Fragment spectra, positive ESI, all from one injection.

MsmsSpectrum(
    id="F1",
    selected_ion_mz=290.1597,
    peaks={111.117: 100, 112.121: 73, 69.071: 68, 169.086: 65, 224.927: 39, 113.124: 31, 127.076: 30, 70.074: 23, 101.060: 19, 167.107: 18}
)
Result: Tentative composition C13H24NO6+. (p = 0.64). RT 18.9 min. Collision energy 30.
Peak assignments: 169.086 C9H13O3+ | 167.107 C10H15O2+ | 127.076 C7H11O2+ | 111.117 C8H15+ | 101.060 C5H9O2+ | 69.071 C5H9+

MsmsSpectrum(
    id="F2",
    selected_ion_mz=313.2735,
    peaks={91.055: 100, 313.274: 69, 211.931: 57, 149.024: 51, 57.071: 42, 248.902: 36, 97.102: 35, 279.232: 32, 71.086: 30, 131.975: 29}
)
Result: Tentative composition C19H37O3+. RT 18.9 min. Collision energy 30.

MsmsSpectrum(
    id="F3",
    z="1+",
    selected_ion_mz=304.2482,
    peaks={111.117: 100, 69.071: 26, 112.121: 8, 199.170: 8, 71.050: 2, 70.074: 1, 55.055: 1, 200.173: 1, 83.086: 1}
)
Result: [M+NH4]+ of C16H30O4, probably 2,2,4-Trimethyl-1,3-pentadienol diisobutyrate, CC(C)C(=O)OCC(C)(C)C(OC(=O)C(C)C)C(C)C. Class: Carboxylic acids and derivatives. (p = 0.87). RT 18.9 min. Collision energy 30.
Chance of each structure for C16H30O4 [M+NH4]+: 2,2,4-Trimethyl-1,3-pentadienol diisobutyrate, CC(C)C(=O)OCC(C)(C)C(OC(=O)C(C)C)C(C)C: 0.87 | (3-butanoyloxy-2,2,4-trimethylpentyl) butanoate, CCCC(=O)OCC(C)(C)C(OC(=O)CCC)C(C)C: 0.04 | not listed: 0.09
Peak assignments: 199.170 C12H23O2+ | 111.117 C8H15+ | 69.071 C5H9+

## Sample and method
Species named by the depositors: Reticulitermes speratus
Acquired on: Q Exactive
Sample: tissue: Queen food; organism: Reticulitermes speratus; isolate: QF_MT552
